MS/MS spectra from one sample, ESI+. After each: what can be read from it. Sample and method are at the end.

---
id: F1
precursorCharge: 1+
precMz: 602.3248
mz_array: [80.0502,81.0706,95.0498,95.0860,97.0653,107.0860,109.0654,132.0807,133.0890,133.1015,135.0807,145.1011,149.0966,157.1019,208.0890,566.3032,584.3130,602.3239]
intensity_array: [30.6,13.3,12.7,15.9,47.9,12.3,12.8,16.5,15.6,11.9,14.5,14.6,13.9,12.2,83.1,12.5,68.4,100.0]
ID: Fragments with one fitting formula: 157.1019 C12H13+, 149.0966 C10H13O+, 135.0807 C9H11O+, 133.1015 C10H13+, 132.0807 C9H10N+, 109.0654 C7H9O+, 107.0860 C8H11+, 97.0653 C6H9O+, 95.0860 C7H11+, 95.0498 C6H7O+, 81.0706 C6H9+, 80.0502 C5H6N+. Eluted at 595 s.

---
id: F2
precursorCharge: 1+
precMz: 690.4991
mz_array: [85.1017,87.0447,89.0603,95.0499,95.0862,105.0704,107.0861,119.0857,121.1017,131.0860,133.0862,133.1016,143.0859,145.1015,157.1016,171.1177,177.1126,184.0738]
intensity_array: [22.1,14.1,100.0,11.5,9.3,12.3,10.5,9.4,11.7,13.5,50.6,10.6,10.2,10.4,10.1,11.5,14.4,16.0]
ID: Ion C33H72NO13+, likely [M+NH4]+ of C33H68O13; structure open. Likely class: Organooxygen compounds. (p = 0.88). Eluted at 600 s.
Candidates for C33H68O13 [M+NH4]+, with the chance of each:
  CCCCCCCCCOCCOCCOCCOCCOCCOCCOCCOCCOCCOCCOCCOCCO: 49%
  not listed: 51%
Annotated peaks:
  85.1017: C6H13+
  87.0447: C4H7O2+
  89.0603: C4H9O2+
  95.0499: C6H7O+
  95.0862: C7H11+
  105.0704: C8H9+
  107.0861: C8H11+
  119.0857: C9H11+
  121.1017: C9H13+
  131.0860: C10H11+
  133.0862: C6H13O3+
  133.1016: C10H13+
  143.0859: C11H11+
  145.1015: C11H13+
  157.1016: C12H13+
  171.1177: C13H15+
  177.1126: C8H17O4+
  184.0738: C9H12O4+•

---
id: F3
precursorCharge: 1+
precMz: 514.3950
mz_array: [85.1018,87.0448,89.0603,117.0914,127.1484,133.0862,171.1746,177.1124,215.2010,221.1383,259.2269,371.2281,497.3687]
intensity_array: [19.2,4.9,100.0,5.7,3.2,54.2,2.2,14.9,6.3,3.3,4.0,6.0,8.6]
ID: [M+NH4]+ of C25H52O9; best candidate, uncertain: CCCCCCCCCOCCOCCOCCOCCOCCOCCOCCOCCO. Likely class: Organooxygen compounds. (p = 0.65). Eluted at 600 s.
Candidates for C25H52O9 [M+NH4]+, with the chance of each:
  CCCCCCCCCOCCOCCOCCOCCOCCOCCOCCOCCO: 65%
  not listed: 35%
Annotated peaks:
  85.1018: C6H13+
  87.0448: C4H7O2+
  89.0603: C4H9O2+
  117.0914: C6H13O2+
  133.0862: C6H13O3+
  177.1124: C8H17O4+
  215.2010: C13H27O2+
  371.2281: C16H35O9+
  497.3687: C25H53O9+ loss of NH3

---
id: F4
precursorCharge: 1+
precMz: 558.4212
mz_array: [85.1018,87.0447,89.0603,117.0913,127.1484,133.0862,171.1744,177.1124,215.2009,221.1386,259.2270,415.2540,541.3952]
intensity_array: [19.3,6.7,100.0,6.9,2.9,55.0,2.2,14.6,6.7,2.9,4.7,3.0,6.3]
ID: [M+NH4]+ of C27H56O10; best candidate, uncertain: CCCCCCCCCOCCOCCOCCOCCOCCOCCOCCOCCOCCO. Likely class: Organooxygen compounds. (p = 0.70). Eluted at 600 s.
Candidates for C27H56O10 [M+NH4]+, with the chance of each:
  CCCCCCCCCOCCOCCOCCOCCOCCOCCOCCOCCOCCO: 70%
  not listed: 30%
Annotated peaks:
  85.1018: C6H13+
  87.0447: C4H7O2+
  89.0603: C4H9O2+
  117.0913: C6H13O2+
  133.0862: C6H13O3+
  177.1124: C8H17O4+
  215.2009: C13H27O2+
  259.2270: C15H31O3+
  541.3952: C27H57O10+ loss of NH3

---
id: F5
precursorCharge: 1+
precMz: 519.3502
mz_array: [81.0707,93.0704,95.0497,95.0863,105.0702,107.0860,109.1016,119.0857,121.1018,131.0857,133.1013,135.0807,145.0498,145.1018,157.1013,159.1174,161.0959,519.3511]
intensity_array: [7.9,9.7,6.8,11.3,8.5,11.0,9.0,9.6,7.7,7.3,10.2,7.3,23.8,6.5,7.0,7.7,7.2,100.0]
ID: [M+Na]+ of C25H52O9; best candidate, uncertain: CCCCCCCCCOCCOCCOCCOCCOCCOCCOCCOCCO. Likely class: Organooxygen compounds. This ion alone may not settle the call. (p = 0.59). Eluted at 601 s.
Annotated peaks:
  81.0707: C6H9+
  93.0704: C7H9+
  95.0497: C6H7O+
  95.0863: C7H11+
  105.0702: C8H9+
  107.0860: C8H11+
  109.1016: C8H13+
  119.0857: C9H11+
  121.1018: C9H13+
  131.0857: C10H11+
  133.1013: C10H13+
  135.0807: C9H11O+
  145.0498: C6H9O4+
  145.1018: C11H13+
  157.1013: C12H13+
  159.1174: C12H15+
  161.0959: C11H13O+
  519.3511: C25H52NaO9+ precursor

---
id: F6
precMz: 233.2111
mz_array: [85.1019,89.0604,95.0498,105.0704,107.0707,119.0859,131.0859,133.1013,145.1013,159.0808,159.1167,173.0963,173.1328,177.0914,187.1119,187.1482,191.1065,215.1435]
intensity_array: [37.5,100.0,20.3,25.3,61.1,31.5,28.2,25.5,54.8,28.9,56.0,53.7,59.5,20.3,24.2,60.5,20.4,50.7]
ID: Tentatively 2-(2-nonoxyethoxy)ethanol, CCCCCCCCCOCCOCCO or a related isomer (C13H28O3, [M+H]+). Eluted at 601 s.

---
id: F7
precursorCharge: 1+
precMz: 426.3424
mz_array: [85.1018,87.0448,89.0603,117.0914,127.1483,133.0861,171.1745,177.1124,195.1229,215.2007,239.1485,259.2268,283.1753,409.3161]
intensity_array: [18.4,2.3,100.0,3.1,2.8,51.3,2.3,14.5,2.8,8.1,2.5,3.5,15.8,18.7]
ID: [M+NH4]+ of C21H44O7; best candidate, uncertain: CCCCCCCCCOCCOCCOCCOCCOCCOCCO. Likely class: Organooxygen compounds. (p = 0.66). Eluted at 601 s.
Candidates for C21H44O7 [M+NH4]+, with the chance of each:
  CCCCCCCCCOCCOCCOCCOCCOCCOCCO: 66%
  not listed: 34%
Annotated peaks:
  85.1018: C6H13+
  89.0603: C4H9O2+
  133.0861: C6H13O3+
  177.1124: C8H17O4+
  215.2007: C13H27O2+
  283.1753: C12H27O7+
  409.3161: C21H45O7+ loss of NH3

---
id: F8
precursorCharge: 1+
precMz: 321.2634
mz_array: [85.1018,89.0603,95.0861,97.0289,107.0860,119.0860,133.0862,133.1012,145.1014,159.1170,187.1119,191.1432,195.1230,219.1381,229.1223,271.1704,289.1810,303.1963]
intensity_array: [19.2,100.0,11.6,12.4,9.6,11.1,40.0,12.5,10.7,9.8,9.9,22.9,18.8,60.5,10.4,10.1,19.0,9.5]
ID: Ion C17H37O5+, likely [M+H]+ of C17H36O5; structure open. Likely class: Organooxygen compounds. This scan alone may not settle the call. (p = 0.93). Eluted at 602 s.
Candidates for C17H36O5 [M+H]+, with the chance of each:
  2-[2-[2-(2-nonoxyethoxy)ethoxy]ethoxy]ethanol, CCCCCCCCCOCCOCCOCCOCCO: 24%
  not listed: 76%
Annotated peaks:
  85.1018: C6H13+
  95.0861: C7H11+
  97.0289: C5H5O2+
  107.0860: C8H11+
  119.0860: C9H11+
  133.1012: C10H13+
  145.1014: C11H13+
  159.1170: C12H15+
  195.1230: C8H19O5+

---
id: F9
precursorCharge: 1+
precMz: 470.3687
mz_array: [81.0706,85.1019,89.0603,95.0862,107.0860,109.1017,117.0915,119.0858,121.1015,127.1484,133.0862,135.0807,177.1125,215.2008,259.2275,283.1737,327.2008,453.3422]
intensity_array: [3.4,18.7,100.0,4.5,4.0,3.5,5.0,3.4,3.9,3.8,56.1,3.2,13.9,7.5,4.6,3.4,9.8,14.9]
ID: [M+NH4]+ of C23H48O8; best candidate, uncertain: CCCCCCCCCOCCOCCOCCOCCOCCOCCOCCO. Likely class: Organooxygen compounds. (p = 0.60). Eluted at 602 s.
Candidates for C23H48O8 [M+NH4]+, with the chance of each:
  CCCCCCCCCOCCOCCOCCOCCOCCOCCOCCO: 60%
  not listed: 40%
Annotated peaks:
  85.1019: C6H13+
  89.0603: C4H9O2+
  95.0862: C7H11+
  117.0915: C6H13O2+
  133.0862: C6H13O3+
  177.1125: C8H17O4+
  215.2008: C13H27O2+
  453.3422: C23H49O8+ loss of NH3

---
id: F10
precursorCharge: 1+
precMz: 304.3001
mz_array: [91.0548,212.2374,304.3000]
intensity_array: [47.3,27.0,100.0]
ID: [M]+ of C21H38N: Benzododecinium, CCCCCCCCCCCC[N+](C)(C)Cc1ccccc1, or an isomer much like it. Likely class: Benzene and substituted derivatives. (p = 0.97). Eluted at 602 s.
Candidates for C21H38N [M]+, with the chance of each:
  Benzododecinium, CCCCCCCCCCCC[N+](C)(C)Cc1ccccc1: 97%
  not listed: 3%
Annotated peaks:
  91.0548: C7H7+
  212.2374: C14H30N+ loss of C7H8
  304.3000: C21H38N+ precursor

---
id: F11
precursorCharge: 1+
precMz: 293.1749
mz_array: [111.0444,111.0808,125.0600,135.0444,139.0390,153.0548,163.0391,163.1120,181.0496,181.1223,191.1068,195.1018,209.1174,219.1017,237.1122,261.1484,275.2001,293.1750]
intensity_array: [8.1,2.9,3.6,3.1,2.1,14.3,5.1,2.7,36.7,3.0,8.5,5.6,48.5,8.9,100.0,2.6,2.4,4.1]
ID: Ion C17H25O4+, likely [M+H]+ of C17H24O4; structure open. (p = 0.83). Eluted at 602 s.
Annotated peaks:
  111.0444: C6H7O2+
  153.0548: C8H9O3+
  163.0391: C9H7O3+
  181.0496: C9H9O4+
  191.1068: C12H15O2+
  195.1018: C11H15O3+ loss of C6H10O
  209.1174: C12H17O3+ loss of C5H8O
  219.1017: C13H15O3+ loss of C4H10O
  237.1122: C13H17O4+ loss of C4H8
  293.1750: C17H25O4+ precursor

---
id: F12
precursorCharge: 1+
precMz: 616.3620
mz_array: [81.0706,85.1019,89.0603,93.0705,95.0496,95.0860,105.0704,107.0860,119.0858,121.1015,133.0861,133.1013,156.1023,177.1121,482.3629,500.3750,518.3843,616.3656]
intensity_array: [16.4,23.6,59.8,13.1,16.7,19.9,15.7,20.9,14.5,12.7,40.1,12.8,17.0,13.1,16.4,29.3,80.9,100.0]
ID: Best ion formula, uncertain: C31H55NO9P+. This ion alone may not settle the call. (p = 0.63). Eluted at 602 s.
Annotated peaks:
  81.0706: C6H9+
  85.1019: C6H13+
  93.0705: C7H9+
  95.0496: C6H7O+
  95.0860: C7H11+
  105.0704: C8H9+
  107.0860: C8H11+
  119.0858: C9H11+
  121.1015: C9H13+
  133.1013: C10H13+
  156.1023: C8H14NO2+
  518.3843: C31H52NO5+ loss of H3PO4
  616.3656: C31H55NO9P+ precursor

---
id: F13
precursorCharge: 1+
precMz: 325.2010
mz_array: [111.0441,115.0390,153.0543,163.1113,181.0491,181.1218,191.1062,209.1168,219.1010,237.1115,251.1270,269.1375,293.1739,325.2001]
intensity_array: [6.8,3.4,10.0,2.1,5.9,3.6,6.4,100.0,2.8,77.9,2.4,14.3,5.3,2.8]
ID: Composition C18H29O5+; not identified further. This scan alone may not settle the call. Eluted at 603 s.

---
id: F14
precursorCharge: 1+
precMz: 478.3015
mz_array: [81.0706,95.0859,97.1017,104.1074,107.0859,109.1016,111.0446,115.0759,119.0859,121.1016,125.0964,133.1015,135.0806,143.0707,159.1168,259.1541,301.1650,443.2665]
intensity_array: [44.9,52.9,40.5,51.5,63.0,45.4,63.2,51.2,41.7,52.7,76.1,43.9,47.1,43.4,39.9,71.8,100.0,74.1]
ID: Best ion formula, uncertain: C23H44NO9+. (p = 0.53). Eluted at 604 s.
Annotated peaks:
  81.0706: C6H9+
  95.0859: C7H11+
  97.1017: C7H13+
  104.1074: C5H14NO+
  107.0859: C8H11+
  109.1016: C8H13+
  111.0446: C6H7O2+
  115.0759: C6H11O2+
  119.0859: C9H11+
  121.1016: C9H13+
  125.0964: C8H13O+
  133.1015: C10H13+
  135.0806: C9H11O+
  143.0707: C7H11O3+
  159.1168: C12H15+
  259.1541: C13H23O5+
  301.1650: C15H25O6+
  443.2665: C23H39O8+ loss of H2O + NH3

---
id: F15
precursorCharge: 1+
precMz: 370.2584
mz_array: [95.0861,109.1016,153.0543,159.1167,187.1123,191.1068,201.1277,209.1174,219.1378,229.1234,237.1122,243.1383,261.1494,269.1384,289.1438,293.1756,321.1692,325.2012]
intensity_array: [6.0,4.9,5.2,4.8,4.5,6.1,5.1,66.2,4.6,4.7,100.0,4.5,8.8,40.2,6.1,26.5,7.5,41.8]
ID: Best ion formula, uncertain: C20H36NO5+. (p = 0.58). Eluted at 604 s.
Annotated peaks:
  95.0861: C7H11+
  109.1016: C8H13+
  153.0543: C8H9O3+
  159.1167: C12H15+
  187.1123: C13H15O+
  191.1068: C12H15O2+
  201.1277: C14H17O+
  209.1174: C12H17O3+
  269.1384: C14H21O5+
  293.1756: C17H25O4+ loss of C3H11NO
  325.2012: C18H29O5+ loss of C2H7N

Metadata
Source given for the study: environmental samples
MS platform: Q Exactive
Preparation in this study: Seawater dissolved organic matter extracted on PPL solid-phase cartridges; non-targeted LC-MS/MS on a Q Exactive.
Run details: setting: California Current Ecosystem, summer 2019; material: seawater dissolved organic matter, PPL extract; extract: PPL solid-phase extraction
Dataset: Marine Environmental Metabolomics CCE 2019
